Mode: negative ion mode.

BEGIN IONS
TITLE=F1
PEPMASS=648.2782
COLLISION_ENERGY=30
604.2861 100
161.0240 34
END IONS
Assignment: Ion formula probably C33H43O13-. The selected precursor is its M+1 isotope peak. RT 318 s.

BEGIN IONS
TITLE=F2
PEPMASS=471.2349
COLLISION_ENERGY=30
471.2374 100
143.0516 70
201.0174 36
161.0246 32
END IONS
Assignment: Ion formula probably C25H36NaO7-. This ion alone may not settle the call. RT 329 s.

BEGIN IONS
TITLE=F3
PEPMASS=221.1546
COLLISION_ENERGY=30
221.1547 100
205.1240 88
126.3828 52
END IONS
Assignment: Likely formula C14H22O2 ([M-H]-, ion C14H21O2-). A better scan would help confirm this. RT 345 s.
Possible structures for C14H22O2 [M-H]- (probability): 2,5-Di-tert-butylhydroquinone, CC(C)(C)c1cc(O)c(C(C)(C)C)cc1O: 0.19; 2,6-Di-tert-butylhydroquinone, CC(C)(C)c1cc(O)cc(C(C)(C)C)c1O: 0.10; not listed: 0.71
Peaks: 205.1240 = C13H17O2- (CH4 lost); 221.1547 = precursor

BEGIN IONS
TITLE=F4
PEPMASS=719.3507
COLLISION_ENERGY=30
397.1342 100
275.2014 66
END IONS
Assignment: Ion formula probably C34H55O16-. RT 353 s.
Peaks: 275.2014 = C18H27O2-; 397.1342 = C15H25O12-

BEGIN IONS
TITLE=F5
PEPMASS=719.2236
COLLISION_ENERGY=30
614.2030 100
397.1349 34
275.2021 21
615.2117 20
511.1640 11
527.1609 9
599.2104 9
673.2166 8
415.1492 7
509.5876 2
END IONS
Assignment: Ranked ion formulas (unconfirmed): C34H40ClN2O13-, score 0.21. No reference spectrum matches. RT 366 s.

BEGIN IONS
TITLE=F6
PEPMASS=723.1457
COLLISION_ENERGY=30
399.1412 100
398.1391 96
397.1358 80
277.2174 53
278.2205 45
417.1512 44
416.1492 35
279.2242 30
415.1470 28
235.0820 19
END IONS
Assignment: Formula: undetermined. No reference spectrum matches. The spectrum may be mixed. RT 375 s.

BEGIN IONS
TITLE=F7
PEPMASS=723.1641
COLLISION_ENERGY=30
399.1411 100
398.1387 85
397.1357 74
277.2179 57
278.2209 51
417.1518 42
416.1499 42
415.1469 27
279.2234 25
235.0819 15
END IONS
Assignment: Formula: undetermined. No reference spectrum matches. The spectrum may be mixed. RT 376 s.

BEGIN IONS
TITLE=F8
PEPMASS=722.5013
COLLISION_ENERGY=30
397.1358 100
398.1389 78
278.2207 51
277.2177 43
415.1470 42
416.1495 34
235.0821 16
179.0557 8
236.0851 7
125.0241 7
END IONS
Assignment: Small ions: 125.0241 C6H5O3-. Formula: undetermined. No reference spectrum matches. The spectrum may be mixed. RT 377 s.

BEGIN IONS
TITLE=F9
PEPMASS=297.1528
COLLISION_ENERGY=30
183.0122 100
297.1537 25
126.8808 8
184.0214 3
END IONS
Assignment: Likely formula C16H26O3S ([M-H]-, ion C16H25O3S-). Class: Benzene and substituted derivatives. A better scan would help confirm this. RT 400 s.
Possible structures for C16H26O3S [M-H]- (probability): 4-decan-3-ylbenzenesulfonic acid, CCCCCCCC(CC)c1ccc(S(=O)(=O)O)cc1: 0.17; 4-decan-2-ylbenzenesulfonic acid, CCCCCCCCC(C)c1ccc(S(=O)(=O)O)cc1: 0.06; 4-decylbenzenesulfonic acid, CCCCCCCCCCc1ccc(S(=O)(=O)O)cc1: 0.04; 4-decan-5-ylbenzenesulfonic acid, CCCCCC(CCCC)c1ccc(S(=O)(=O)O)cc1: 0.04; C10-LAS, CCCCCCC(CCC)c1ccc(S(=O)(=O)O)cc1: 0.03; not listed: 0.66
Peaks: 183.0122 = C8H7O3S- (C8H18 lost); 297.1537 = precursor

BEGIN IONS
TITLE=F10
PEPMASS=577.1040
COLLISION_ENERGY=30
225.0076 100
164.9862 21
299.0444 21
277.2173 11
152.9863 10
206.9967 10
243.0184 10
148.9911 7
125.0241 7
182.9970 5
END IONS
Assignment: Ranked ion formulas (unconfirmed): C26H25O13S-, score 0.80. The first would be C26H26O13S as [M-H]-. If C26H25O13S-: main product ions: 299.0444 C9H15O9S-, 243.0184 C6H11O8S-, 225.0076 C6H9O7S-, 206.9967 C6H7O6S-, 182.9970 C4H7O6S-, 164.9862 C4H5O5S-, 152.9863 C3H5O5S-, 148.9911 C4H5O4S-, 125.0241 C6H5O3-. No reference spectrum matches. The spectrum may be mixed. RT 405 s.

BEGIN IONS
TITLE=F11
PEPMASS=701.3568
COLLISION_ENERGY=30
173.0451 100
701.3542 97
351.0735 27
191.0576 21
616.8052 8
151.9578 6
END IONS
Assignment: Ranked ion formulas (unconfirmed): C37H51F2N4O5S-, score 0.28. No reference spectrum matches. RT 425 s.

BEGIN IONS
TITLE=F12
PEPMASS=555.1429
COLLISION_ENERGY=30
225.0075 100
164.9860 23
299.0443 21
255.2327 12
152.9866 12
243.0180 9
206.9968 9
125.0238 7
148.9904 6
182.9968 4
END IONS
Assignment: Ranked ion formulas (unconfirmed): C18H35O15S2-, score 0.08. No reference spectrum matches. The spectrum may be mixed. RT 449 s.

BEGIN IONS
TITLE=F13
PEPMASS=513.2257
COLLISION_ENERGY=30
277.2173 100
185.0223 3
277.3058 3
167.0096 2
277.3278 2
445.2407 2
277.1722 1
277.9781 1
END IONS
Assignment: Likely formula C22H39O7P ([M-H+HCOONa]-, ion C23H39NaO9P-). Class: Glycerophospholipids. This ion alone may not settle the call. RT 452 s.
Peaks: 277.2173 = C18H29O2-

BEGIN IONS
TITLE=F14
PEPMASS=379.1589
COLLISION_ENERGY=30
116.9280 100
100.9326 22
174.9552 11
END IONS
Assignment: Ion formula probably C23H24ClN2O-. Some main peaks are unassigned, so the spectrum may be mixed. RT 454 s.

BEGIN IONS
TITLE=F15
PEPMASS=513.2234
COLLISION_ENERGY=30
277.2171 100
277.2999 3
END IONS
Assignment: Ion formula probably C23H39NaO9P-. This ion alone may not settle the call. RT 463 s.
Peaks: 277.2171 = C18H29O2-

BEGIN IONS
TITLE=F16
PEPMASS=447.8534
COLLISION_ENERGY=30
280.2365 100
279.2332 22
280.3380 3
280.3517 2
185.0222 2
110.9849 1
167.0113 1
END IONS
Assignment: Likely multiply charged ion. This ion alone may not settle the call. The spectrum may be mixed. RT 477 s.

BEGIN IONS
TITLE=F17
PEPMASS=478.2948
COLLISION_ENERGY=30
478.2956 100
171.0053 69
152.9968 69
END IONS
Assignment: Likely formula C23H46NO7P ([M-H]-, ion C23H45NO7P-). Class: Glycerophospholipids. RT 486 s.
Possible structures for C23H46NO7P [M-H]- (probability): GP-NAE 18:1, CCCCCCCCC=CCCCCCCCC(=O)NCCOP(=O)(O)OCC(O)CO: 0.50; CCCCCCCCC=CCCCCCCCC(=O)C(CN)OP(=O)(O)OCC(O)CO: 0.08; not listed: 0.42
Peaks: 171.0053 = C3H8O6P-; 478.2956 = precursor

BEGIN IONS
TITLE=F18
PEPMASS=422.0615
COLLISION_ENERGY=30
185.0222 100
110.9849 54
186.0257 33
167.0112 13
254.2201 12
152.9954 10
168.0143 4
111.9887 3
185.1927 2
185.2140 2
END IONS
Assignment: Ranked ion formulas (unconfirmed): C13H17N3O11P-, score 0.30. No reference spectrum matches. The spectrum may be mixed. RT 488 s.

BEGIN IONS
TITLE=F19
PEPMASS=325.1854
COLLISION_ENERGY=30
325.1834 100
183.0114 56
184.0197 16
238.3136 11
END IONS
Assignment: Tentatively 4-dodecan-4-ylbenzenesulfonic acid, CCCCCCCCC(CCC)c1ccc(S(=O)(=O)O)cc1 or a related isomer (C18H30O3S, [M-H]-). Class: Benzene and substituted derivatives. RT 508 s.
Possible structures for C18H30O3S [M-H]- (probability): 4-dodecan-2-ylbenzenesulfonic acid, CCCCCCCCCCC(C)c1ccc(S(=O)(=O)O)cc1: 0.18; 4-dodecan-3-ylbenzenesulfonic acid, CCCCCCCCCC(CC)c1ccc(S(=O)(=O)O)cc1: 0.12; 4-dodecan-4-ylbenzenesulfonic acid, CCCCCCCCC(CCC)c1ccc(S(=O)(=O)O)cc1: 0.05; 4-dodecan-5-ylbenzenesulfonic acid, CCCCCCCC(CCCC)c1ccc(S(=O)(=O)O)cc1: 0.03; not listed: 0.62
Peaks: 183.0114 = C8H7O3S- (C10H22 lost); 184.0197 = C8H8O3S-•; 325.1834 = precursor

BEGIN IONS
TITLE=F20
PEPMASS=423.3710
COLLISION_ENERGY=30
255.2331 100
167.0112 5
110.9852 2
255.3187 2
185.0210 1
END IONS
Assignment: Ranked ion formulas (unconfirmed): C24H47N4O2-, score 0.33. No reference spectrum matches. The spectrum may be mixed. RT 517 s.

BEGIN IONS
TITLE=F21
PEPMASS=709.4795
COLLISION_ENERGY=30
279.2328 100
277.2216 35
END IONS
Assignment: Likely formula C40H71O8P ([M-H]-, ion C40H70O8P-). Class: Glycerophospholipids. A better scan would help confirm this. RT 530 s.
Possible structures for C40H71O8P [M-H]- (probability): CCC=CCC=CCC=CCCCCCCCC(=O)OC(COC(=O)CCCCCCCC=CCCCCCCCC)COP(=O)(O)OC: 0.23; CCC=CCC=CCC=CCCCCCCCCCC(=O)OC(COC(=O)CCCCCCCC=CCCCCCC)COP(=O)(O)OC: 0.06; CCCCC=CCC=CCCCCCCCC(=O)OCC(COP(=O)(O)OCC)OC(=O)CCCCCCCC=CCC=CCCCCC: 0.06; CCCC=CCC=CCCCCCCCC(=O)OCC(COP(=O)(O)OCCC)OC(=O)CCCCCCCC=CCC=CCCCCC: 0.04; not listed: 0.61
Peaks: 279.2328 = C18H31O2-

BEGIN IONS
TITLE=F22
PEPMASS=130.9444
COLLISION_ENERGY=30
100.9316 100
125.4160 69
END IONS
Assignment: Likely inorganic or metal-containing ion. A better scan would help confirm this. RT 564 s.

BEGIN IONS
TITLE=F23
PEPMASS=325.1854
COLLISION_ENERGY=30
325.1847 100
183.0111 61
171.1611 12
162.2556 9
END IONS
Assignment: Tentatively Dodecylbenzenesulfonic acid, CCCCCCCCCCCCc1ccc(S(=O)(=O)O)cc1 or a related isomer (C18H30O3S, [M-H]-). Class: Benzene and substituted derivatives. A better scan would help confirm this. RT 594 s.
Possible structures for C18H30O3S [M-H]- (probability): Dodecylbenzenesulfonic acid, CCCCCCCCCCCCc1ccc(S(=O)(=O)O)cc1: 0.38; 4-dodecan-3-ylbenzenesulfonic acid, CCCCCCCCCC(CC)c1ccc(S(=O)(=O)O)cc1: 0.09; 2-dodecylbenzenesulfonic acid, CCCCCCCCCCCCc1ccccc1S(=O)(=O)O: 0.05; 4-(4,6,8-trimethylnonan-2-yl)benzenesulfonic acid, CC(C)CC(C)CC(C)CC(C)c1ccc(S(=O)(=O)O)cc1: 0.04; not listed: 0.44
Peaks: 183.0111 = C8H7O3S- (C10H22 lost); 325.1847 = precursor

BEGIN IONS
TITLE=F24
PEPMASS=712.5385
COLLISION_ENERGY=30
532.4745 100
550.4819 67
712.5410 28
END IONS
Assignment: Likely formula C40H75NO9 ([M-H]-, ion C40H74NO9-). Class: Sphingolipids. RT 637 s.
Peaks: 532.4745 = C34H62NO3- (C6H12O6 lost); 550.4819 = C34H64NO4- (C6H10O5 lost); 712.5410 = precursor

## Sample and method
Species: Ipomoea batatas
MS platform: Shimadzu LCMS-9030
Strain: Blesbok
Method: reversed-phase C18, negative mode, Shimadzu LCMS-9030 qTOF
Material: leaves
Extract: 80% methanol
This injection: number: 2; chromatography: Reversed phase; Shim pack Velox C18 (100 x 2.1 mm, 2.7 um)
Title: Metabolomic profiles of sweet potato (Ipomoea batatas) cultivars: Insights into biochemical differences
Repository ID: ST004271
